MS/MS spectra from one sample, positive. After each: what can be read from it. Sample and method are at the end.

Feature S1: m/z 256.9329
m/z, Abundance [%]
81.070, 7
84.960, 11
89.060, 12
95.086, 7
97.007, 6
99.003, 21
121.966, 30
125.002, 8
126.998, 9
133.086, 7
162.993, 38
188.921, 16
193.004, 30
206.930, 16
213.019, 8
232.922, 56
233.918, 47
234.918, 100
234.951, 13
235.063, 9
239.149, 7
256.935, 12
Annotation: Likely inorganic or metal-containing ion. Elutes at 26 s.

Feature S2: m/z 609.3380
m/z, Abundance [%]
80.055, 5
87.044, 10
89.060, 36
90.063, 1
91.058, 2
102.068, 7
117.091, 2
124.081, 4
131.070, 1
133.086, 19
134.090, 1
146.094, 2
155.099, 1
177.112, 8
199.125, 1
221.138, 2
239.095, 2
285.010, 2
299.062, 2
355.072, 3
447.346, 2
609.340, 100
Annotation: [M+Na]+ of C34H50O8, probably Cc1cc(CCC(=O)OCCOCCOCCOC(=O)CCc2cc(C)c(O)c(C(C)(C)C)c2)cc(C(C)(C)C)c1O. Likely class: Benzene and substituted derivatives. This ion alone may not settle the call. Elutes at 13 s.
Assigned peaks: 87.044 C4H7O2+ | 117.091 C6H13O2+ | 131.070 C6H11O3+ | 609.340 precursor

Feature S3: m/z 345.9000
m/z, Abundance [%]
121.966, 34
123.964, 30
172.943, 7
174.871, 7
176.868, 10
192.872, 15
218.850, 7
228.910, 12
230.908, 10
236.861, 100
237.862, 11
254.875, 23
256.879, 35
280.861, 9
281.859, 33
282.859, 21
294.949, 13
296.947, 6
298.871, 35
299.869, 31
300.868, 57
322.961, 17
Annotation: Likely inorganic or metal-containing ion. Elutes at 12 s.

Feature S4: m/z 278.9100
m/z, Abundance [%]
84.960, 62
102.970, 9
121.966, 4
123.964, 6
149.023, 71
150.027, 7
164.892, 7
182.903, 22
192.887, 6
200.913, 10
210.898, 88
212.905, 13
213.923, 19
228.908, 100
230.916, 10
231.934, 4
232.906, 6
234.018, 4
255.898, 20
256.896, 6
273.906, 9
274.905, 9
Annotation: Likely inorganic or metal-containing ion. Elutes at 11 s.

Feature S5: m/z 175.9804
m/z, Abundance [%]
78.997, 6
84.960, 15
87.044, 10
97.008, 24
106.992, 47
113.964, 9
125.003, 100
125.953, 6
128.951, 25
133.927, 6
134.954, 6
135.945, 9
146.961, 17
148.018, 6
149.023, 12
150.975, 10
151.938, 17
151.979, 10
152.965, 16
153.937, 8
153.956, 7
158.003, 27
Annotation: Likely inorganic or metal-containing ion. Elutes at 25 s.

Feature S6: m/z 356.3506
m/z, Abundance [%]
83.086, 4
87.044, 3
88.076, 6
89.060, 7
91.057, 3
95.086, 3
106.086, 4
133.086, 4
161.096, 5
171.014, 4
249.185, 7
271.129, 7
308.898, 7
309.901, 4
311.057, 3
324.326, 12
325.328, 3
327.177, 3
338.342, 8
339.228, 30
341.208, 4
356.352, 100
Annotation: Neutral losses: H2O to 338.342, CH4O to 324.326. Elutes at 28 s.

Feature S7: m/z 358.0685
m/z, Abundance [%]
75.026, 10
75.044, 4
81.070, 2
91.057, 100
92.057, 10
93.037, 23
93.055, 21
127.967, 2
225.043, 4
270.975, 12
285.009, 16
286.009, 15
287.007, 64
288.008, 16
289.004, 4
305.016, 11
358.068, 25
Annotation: Ranked ion formulas (unconfirmed): C17H16N3O2S2+ (score 0.20, explains 78%). Elutes at 6 s.

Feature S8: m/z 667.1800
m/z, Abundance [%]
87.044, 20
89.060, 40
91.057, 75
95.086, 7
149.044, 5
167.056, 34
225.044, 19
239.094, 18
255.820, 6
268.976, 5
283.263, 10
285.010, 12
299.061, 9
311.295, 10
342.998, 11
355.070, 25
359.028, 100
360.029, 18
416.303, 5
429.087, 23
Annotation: Likely siloxane background ion. Elutes at 8 s.

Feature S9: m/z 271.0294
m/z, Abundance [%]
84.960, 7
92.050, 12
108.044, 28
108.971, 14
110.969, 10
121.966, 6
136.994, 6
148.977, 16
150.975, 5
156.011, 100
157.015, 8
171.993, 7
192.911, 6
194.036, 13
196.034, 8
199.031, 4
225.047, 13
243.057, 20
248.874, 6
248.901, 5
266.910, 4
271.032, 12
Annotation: [M+H]+ of C9H10N4O2S2; best candidate, uncertain: sulfamethizole, Cc1nnc(NS(=O)(=O)c2ccc(N)cc2)s1. Likely class: Benzene and substituted derivatives. Elutes at 19 s.
Possible structures for C9H10N4O2S2 [M+H]+ (probability): sulfamethizole, Cc1nnc(NS(=O)(=O)c2ccc(N)cc2)s1 (0.61) | other (0.39)
Assigned peaks: 92.050 C6H6N+ | 108.044 C6H6NO+ | 156.011 C6H6NO2S+ | 271.032 precursor

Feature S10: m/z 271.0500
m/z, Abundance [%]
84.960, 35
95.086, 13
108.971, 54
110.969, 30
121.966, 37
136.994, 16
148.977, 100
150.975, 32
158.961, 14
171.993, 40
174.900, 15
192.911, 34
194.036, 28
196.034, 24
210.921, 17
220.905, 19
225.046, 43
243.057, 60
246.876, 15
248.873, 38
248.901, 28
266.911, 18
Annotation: Likely metal adduct ion. Elutes at 21 s.

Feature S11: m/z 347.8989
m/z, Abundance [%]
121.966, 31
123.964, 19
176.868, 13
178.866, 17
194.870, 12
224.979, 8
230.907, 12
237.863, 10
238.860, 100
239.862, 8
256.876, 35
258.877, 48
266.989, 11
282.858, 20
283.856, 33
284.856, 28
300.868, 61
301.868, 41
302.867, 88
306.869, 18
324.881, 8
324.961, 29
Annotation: Likely inorganic or metal-containing ion. Elutes at 18 s.

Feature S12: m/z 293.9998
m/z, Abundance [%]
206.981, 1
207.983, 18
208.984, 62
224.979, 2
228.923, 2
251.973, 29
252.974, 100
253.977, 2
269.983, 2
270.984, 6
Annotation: Likely inorganic or metal-containing ion. Elutes at 22 s.

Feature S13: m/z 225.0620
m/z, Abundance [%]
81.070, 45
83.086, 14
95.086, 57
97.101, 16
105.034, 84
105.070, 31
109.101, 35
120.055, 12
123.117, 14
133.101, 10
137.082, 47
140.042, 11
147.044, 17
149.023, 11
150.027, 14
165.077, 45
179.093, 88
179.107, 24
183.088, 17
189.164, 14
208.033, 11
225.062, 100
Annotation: No annotation. Elutes at 6 s.

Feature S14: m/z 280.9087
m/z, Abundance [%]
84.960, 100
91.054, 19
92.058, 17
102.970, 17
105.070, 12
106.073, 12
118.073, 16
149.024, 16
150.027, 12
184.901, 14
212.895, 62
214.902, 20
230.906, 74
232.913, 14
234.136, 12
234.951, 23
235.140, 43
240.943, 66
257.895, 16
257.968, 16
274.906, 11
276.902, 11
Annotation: No confident match or formula. Elutes at 24 s.

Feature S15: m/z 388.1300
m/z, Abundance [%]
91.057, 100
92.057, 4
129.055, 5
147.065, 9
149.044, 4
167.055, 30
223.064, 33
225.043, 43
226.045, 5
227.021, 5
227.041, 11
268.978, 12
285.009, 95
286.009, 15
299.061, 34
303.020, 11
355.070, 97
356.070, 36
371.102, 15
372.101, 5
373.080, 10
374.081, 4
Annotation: Likely siloxane background ion. Elutes at 7 s.

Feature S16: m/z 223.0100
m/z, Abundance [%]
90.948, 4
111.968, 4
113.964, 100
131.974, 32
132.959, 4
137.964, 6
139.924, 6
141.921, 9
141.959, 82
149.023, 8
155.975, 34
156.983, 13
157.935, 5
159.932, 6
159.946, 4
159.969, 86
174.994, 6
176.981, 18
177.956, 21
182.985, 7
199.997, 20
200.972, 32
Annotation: Likely inorganic or metal-containing ion. Elutes at 24 s.

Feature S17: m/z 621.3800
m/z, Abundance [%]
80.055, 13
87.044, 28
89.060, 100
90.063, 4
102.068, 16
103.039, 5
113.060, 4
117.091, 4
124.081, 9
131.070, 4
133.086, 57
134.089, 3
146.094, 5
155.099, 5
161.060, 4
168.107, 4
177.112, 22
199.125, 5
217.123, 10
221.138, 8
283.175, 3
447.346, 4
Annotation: Unassigned. Elutes at 16 s.

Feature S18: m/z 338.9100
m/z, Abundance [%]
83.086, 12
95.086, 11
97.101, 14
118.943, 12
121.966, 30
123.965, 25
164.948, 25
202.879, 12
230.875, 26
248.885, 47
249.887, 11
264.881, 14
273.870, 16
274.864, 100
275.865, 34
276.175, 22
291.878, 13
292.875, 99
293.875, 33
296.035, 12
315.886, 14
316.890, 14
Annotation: Likely inorganic or metal-containing ion. Elutes at 22 s.

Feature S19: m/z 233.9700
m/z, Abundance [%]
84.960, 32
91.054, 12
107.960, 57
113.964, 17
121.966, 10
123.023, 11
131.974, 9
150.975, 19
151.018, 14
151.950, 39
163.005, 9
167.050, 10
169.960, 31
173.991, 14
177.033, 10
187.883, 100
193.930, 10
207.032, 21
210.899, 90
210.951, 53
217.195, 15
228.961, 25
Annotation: No confident match or formula. Elutes at 23 s.

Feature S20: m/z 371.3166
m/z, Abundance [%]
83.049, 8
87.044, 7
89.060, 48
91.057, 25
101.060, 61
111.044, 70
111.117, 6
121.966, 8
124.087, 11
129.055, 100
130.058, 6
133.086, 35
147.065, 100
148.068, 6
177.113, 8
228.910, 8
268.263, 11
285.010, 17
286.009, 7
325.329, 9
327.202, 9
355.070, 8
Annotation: Ion formula probably C22H43O4+. This spectrum alone may not be enough to confirm it. Elutes at 15 s.
Possible structures for C22H42O4 [M+H]+ (probability): Di(2-ethylhexyl) adipate, CCCCC(CC)COC(=O)CCCCC(=O)OCC(CC)CCCC (0.30) | Dioctyl adipate, CCCCCCCCOC(=O)CCCCC(=O)OCCCCCCCC (0.05) | other (0.65)
Assigned peaks: 83.049 C5H7O+ | 87.044 C4H7O2+ | 101.060 C5H9O2+ | 111.044 C6H7O2+ | 111.117 C8H15+ | 129.055 C6H9O3+ | 147.065 C6H11O4+

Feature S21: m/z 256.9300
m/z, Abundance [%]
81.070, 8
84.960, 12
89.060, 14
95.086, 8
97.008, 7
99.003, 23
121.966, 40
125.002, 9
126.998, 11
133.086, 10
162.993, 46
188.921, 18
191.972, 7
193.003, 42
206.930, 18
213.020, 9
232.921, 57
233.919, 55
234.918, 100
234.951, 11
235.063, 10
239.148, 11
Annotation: Likely inorganic or metal-containing ion. Elutes at 20 s.

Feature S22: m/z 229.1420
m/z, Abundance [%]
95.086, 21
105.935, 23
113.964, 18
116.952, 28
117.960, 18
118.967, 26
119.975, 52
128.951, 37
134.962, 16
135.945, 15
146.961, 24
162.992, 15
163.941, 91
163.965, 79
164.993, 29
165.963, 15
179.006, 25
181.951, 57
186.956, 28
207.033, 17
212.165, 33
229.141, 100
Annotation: Unassigned. Elutes at 27 s.

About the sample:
Acquired on: Q Exactive
Study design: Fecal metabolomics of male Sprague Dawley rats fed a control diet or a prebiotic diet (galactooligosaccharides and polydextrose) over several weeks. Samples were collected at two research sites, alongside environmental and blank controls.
Run type: blank
Study: ONR RatStudy
MassIVE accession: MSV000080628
